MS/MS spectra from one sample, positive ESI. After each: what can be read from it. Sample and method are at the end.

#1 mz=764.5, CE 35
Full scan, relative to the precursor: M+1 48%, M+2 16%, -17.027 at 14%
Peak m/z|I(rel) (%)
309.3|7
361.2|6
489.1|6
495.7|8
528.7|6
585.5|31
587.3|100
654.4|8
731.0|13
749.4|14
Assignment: Best ion formula, uncertain: C43H74NO10+. This ion alone may not settle the call. RT 49.2 min.

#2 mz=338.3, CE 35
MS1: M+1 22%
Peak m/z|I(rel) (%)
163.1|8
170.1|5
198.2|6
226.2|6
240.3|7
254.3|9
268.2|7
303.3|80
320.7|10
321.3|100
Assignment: Best ion formula, uncertain: C22H44NO+. A better scan would help confirm this. RT 47.8 min.

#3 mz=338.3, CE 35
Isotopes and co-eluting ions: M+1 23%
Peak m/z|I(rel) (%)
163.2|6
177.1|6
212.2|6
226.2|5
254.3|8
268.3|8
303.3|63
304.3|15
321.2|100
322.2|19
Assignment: Best ion formula, uncertain: C22H44NO+. A better scan would help confirm this. RT 47.6 min.

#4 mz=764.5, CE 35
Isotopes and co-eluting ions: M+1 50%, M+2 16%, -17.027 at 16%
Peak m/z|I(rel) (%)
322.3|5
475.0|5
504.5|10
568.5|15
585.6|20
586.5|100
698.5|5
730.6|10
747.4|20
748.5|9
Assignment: Best ion formula, uncertain: C43H74NO10+. This ion alone may not settle the call. Estimated probability 0.63. RT 49.2 min.

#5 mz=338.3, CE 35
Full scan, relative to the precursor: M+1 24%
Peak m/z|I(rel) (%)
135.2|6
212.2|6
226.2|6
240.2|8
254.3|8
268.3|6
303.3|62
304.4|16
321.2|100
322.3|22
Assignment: Best ion formula, uncertain: C22H44NO+. A better scan would help confirm this. RT 47.5 min.

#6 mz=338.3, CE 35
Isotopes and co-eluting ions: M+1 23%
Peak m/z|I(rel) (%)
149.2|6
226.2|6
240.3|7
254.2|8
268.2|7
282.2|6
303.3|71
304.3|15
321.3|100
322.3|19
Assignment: Best ion formula, uncertain: C22H44NO+. A better scan would help confirm this. RT 47.6 min.

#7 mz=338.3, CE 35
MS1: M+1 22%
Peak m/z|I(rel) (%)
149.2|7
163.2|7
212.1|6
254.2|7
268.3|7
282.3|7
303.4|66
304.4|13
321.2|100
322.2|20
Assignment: Best ion formula, uncertain: C22H44NO+. A better scan would help confirm this. RT 47.4 min.

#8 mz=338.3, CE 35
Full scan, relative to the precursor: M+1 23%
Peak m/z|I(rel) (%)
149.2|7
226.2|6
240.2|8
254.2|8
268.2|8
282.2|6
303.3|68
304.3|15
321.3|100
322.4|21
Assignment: Best ion formula, uncertain: C22H44NO+. A better scan would help confirm this. RT 47.3 min.

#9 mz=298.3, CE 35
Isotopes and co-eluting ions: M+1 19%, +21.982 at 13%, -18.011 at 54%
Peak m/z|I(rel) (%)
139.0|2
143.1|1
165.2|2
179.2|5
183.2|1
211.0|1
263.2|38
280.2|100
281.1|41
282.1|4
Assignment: Best ion formula, uncertain: C18H36NO2+. A better scan would help confirm this. RT 48.1 min.

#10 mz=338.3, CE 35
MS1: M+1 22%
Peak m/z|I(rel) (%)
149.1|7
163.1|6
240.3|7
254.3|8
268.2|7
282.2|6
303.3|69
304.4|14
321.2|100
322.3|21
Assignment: Best ion formula, uncertain: C22H44NO+. A better scan would help confirm this. RT 47.7 min.

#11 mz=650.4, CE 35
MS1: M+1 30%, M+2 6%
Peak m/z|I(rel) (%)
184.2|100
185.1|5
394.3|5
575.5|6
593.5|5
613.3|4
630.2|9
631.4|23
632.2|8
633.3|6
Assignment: Best ion formula, uncertain: C33H65NO9P+. A better scan would help confirm this. RT 45.0 min.

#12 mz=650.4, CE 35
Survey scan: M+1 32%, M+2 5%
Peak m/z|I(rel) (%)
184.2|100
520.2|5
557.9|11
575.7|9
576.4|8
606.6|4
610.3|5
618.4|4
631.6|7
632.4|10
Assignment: Best ion formula, uncertain: C33H65NO9P+. A better scan would help confirm this. RT 45.1 min.

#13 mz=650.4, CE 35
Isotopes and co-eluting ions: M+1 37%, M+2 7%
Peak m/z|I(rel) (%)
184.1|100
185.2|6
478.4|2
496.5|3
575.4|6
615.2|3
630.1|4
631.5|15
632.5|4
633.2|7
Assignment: Tentatively the lipid PC 25:1;O (C33H64NO9P, [M+H]+). A better scan would help confirm this. Estimated probability 0.51. RT 44.8 min.

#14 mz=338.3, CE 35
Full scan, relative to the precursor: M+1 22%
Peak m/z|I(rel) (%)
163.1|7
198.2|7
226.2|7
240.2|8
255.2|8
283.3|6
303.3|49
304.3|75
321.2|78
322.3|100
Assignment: Best ion formula, uncertain: C22H44NO+. A better scan would help confirm this. RT 47.4 min.

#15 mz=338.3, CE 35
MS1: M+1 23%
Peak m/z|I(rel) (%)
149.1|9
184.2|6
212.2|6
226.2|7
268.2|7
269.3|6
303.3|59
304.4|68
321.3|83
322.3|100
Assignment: Best ion formula, uncertain: C22H44NO+. The call may need more than this one scan. RT 47.0 min.

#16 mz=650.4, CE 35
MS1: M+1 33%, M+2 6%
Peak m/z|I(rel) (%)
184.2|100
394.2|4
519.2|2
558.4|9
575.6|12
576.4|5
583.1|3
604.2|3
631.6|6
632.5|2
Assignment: Tentatively the lipid PC 25:1;O (C33H64NO9P, [M+H]+). A better scan would help confirm this. Estimated probability 0.70. RT 45.0 min.

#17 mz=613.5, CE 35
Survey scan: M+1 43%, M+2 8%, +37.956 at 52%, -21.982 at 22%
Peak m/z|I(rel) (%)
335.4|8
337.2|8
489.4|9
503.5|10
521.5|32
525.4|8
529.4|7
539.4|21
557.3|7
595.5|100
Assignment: Best ion formula, uncertain: C39H65O5+. A better scan would help confirm this. RT 45.1 min.

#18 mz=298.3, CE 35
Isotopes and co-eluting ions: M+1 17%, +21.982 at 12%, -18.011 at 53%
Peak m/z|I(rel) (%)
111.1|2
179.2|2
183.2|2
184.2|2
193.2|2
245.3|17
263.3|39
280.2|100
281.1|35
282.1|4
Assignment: Best ion formula, uncertain: C18H36NO2+. A better scan would help confirm this. RT 48.1 min.

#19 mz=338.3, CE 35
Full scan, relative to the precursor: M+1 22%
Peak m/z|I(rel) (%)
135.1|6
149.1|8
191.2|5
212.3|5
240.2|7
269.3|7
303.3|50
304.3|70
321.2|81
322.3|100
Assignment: Best ion formula, uncertain: C22H44NO+. A better scan would help confirm this. RT 47.5 min.

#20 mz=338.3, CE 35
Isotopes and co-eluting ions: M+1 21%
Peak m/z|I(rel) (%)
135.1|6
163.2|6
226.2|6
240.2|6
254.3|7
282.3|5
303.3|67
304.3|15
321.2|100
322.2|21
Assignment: Best ion formula, uncertain: C22H44NO+. A better scan would help confirm this. RT 47.8 min.

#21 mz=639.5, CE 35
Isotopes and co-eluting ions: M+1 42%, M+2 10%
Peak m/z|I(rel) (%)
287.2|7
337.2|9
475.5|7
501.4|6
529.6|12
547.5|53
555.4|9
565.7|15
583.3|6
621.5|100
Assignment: Best ion formula, uncertain: C41H67O5+. Estimated probability 0.54. RT 46.1 min.

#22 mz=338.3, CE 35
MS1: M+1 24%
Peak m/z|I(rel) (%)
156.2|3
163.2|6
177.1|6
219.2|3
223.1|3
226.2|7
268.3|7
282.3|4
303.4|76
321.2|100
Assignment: Best ion formula, uncertain: C22H44NO+. A better scan would help confirm this. RT 47.9 min.

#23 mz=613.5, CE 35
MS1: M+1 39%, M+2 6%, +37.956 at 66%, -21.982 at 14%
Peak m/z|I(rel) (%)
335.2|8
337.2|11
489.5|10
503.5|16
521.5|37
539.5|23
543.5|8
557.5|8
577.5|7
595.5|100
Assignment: Best ion formula, uncertain: C39H65O5+. A better scan would help confirm this. Estimated probability 0.76. RT 44.9 min.

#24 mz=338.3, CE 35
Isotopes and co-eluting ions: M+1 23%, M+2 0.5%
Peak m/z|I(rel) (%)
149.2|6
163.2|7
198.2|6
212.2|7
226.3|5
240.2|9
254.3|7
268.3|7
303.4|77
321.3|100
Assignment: Best ion formula, uncertain: C22H44NO+. A better scan would help confirm this. RT 47.9 min.

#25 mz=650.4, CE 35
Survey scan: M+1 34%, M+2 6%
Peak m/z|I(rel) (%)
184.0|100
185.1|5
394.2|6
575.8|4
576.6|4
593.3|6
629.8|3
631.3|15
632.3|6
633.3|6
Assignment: Best ion formula, uncertain: C33H65NO9P+. A better scan would help confirm this. RT 44.9 min.

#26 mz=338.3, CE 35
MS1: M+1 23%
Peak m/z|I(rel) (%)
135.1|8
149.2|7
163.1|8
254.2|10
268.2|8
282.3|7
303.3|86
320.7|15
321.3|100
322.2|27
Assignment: Best ion formula, uncertain: C22H44NO+. The call may need more than this one scan. RT 47.0 min.

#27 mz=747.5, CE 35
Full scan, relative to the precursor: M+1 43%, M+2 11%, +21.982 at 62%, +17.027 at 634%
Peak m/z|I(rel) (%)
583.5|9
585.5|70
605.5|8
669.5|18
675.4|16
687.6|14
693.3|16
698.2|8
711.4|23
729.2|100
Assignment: Best ion formula, uncertain: C43H71O10+. A better scan would help confirm this. RT 49.2 min.

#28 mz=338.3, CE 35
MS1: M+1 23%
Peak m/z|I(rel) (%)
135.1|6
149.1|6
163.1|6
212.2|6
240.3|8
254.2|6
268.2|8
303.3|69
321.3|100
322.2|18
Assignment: Best ion formula, uncertain: C22H44NO+. A better scan would help confirm this. RT 47.5 min.

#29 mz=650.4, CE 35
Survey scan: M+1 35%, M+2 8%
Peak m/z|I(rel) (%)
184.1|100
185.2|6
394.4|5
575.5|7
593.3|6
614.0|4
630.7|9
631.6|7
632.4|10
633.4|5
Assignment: Best ion formula, uncertain: C33H65NO9P+. A better scan would help confirm this. Estimated probability 0.73. RT 44.9 min.

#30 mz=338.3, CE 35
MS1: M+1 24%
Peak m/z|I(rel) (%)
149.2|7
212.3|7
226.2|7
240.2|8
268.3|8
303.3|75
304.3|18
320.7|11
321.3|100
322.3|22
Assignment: Best ion formula, uncertain: C22H44NO+. RT 47.7 min.

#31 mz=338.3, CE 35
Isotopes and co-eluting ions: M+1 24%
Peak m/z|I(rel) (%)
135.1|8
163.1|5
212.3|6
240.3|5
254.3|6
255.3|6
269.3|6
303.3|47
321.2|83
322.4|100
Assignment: Best ion formula, uncertain: C22H44NO+. A better scan would help confirm this. RT 47.5 min.

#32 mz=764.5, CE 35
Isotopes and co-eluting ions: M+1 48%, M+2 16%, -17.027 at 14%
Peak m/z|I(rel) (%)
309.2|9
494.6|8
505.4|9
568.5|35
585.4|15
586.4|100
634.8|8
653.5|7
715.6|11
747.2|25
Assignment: Best ion formula, uncertain: C43H74NO10+. This ion alone may not settle the call. Estimated probability 0.61. RT 49.2 min.

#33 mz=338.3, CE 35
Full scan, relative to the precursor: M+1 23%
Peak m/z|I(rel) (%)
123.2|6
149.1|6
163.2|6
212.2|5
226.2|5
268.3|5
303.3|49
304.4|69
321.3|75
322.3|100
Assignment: Best ion formula, uncertain: C22H44NO+. A better scan would help confirm this. RT 47.4 min.

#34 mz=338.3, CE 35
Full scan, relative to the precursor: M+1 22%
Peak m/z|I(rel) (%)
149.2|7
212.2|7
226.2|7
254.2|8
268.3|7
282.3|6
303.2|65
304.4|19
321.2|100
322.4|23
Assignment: Best ion formula, uncertain: C22H44NO+. A better scan would help confirm this. RT 47.4 min.

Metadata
Listed for the study as a whole: Physcomitrium patens, blank sample
MS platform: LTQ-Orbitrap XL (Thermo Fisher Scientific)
Sample metadata: organism: Physcomitrium patens; tissue: gametophore; treatment: 18O treatment; strain: Gransden
Dataset: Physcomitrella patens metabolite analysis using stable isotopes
